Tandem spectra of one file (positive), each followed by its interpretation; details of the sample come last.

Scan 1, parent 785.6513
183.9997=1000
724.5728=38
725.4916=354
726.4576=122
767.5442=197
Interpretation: Probably SM 40:2;O2, C45H89N2O6P, as [M+H]+. Confidence 0.78. Retention 1351 s.

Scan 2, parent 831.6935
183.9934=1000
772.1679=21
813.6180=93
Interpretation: Tentative composition C47H96N2O7P+. A better scan would help confirm this. Retention 1353 s.

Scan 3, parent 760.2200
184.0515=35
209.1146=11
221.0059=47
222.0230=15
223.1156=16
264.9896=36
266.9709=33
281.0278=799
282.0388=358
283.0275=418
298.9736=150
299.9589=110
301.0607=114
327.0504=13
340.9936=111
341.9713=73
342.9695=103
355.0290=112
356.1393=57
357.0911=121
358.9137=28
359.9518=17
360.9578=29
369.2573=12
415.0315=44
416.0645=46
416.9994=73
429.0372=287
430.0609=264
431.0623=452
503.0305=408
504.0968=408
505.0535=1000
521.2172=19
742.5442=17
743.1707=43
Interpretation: Likely siloxane background ion. A better scan would help confirm this. Confidence 0.93. Retention 1356 s.

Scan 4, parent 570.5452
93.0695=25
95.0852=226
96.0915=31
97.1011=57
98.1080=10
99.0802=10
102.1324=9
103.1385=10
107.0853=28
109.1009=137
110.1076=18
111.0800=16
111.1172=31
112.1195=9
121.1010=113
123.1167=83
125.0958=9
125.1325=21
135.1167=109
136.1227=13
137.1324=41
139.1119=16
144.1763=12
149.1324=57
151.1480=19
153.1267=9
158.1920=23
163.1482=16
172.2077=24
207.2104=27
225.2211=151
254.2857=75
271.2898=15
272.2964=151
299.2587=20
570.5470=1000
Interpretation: Small ions: 149.1324 C11H17+, 137.1324 C10H17+, 135.1167 C10H15+, 123.1167 C9H15+, 121.1010 C9H13+, 109.1009 C8H13+, 97.1011 C7H13+, 95.0852 C7H11+. Retention 1360 s.

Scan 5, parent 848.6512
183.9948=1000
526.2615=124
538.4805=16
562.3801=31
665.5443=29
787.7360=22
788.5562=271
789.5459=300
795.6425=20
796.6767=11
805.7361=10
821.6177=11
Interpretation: Ion C50H91NO7P+, likely [M+H]+ of C50H90NO7P; structure open. A better scan would help confirm this. Confidence 0.74. Retention 1362 s.

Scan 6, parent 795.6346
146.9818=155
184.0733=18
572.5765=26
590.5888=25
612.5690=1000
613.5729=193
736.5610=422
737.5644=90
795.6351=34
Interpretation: Mass differences fit C3H9N to 736.5610. Ion C44H89N2NaO6P+, likely [M+Na]+ of C44H89N2O6P; structure open. Likely class: Sphingolipids. Confidence 0.78. Retention 1362 s.

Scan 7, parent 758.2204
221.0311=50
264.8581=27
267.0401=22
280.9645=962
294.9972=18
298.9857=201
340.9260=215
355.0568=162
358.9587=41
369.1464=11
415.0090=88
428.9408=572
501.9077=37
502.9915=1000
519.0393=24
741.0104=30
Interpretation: Likely siloxane background ion. A better scan would help confirm this. Confidence 0.93. Retention 1364 s.

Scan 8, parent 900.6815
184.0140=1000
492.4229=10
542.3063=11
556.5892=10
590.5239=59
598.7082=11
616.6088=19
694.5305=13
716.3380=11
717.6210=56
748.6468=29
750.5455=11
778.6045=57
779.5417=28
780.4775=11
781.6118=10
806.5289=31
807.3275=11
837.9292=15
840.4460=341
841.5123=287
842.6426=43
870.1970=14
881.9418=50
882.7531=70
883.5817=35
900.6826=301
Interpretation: Tentative composition C54H95NO7P+. A better scan would help confirm this. Retention 1366 s.

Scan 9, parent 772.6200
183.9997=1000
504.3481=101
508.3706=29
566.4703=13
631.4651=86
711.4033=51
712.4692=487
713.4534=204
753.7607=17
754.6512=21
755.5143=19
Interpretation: Probably PC O-36:2, C44H86NO7P, as [M+H]+. A better scan would help confirm this. Confidence 0.74. Retention 1367 s.

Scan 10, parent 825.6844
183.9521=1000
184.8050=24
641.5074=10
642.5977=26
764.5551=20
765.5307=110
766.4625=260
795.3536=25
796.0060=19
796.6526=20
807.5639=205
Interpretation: Tentative composition C48H94N2O6P+. A better scan would help confirm this. Much of the strong signal is not assigned to this ion. Retention 1368 s.

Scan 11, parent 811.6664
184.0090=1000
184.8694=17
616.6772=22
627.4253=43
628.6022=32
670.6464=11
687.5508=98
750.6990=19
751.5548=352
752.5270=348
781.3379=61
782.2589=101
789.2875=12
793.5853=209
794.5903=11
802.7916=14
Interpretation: Tentative composition C47H92N2O6P+. A better scan would help confirm this. Much of the strong signal is not assigned to this ion. Retention 1369 s.

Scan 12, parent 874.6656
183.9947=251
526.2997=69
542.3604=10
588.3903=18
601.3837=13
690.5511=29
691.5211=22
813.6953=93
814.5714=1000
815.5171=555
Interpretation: Tentative composition C52H93NO7P+. A better scan would help confirm this. Much of the strong signal is not assigned to this ion. Retention 1372 s.

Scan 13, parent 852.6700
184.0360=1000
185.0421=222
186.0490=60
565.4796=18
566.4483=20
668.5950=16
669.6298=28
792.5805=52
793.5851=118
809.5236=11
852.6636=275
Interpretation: A weak lead: PC 42:3, C50H94NO8P, [M+H-H2O]+. What was isolated is the M+2 isotope of that ion. Confidence 0.56. Retention 1374 s.

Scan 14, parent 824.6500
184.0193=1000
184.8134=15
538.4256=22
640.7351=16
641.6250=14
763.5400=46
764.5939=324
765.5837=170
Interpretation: Tentative composition C48H91NO7P+. A better scan would help confirm this. Much of the strong signal is not assigned to this ion. Retention 1374 s.

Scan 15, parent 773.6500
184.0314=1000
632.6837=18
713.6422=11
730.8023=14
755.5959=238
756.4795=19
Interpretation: Tentative composition C44H90N2O6P+. Confidence 0.50. Retention 1376 s.

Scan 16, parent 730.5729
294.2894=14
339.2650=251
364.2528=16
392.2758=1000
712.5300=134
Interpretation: Tentative composition C41H81NO7P+. A better scan would help confirm this. Retention 1377 s.

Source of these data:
Organism: Homo sapiens
MS platform: LTQ Velos ETD
Method: LC-MS/MS lipidomics, positive mode
Material: blood plasma
Clinical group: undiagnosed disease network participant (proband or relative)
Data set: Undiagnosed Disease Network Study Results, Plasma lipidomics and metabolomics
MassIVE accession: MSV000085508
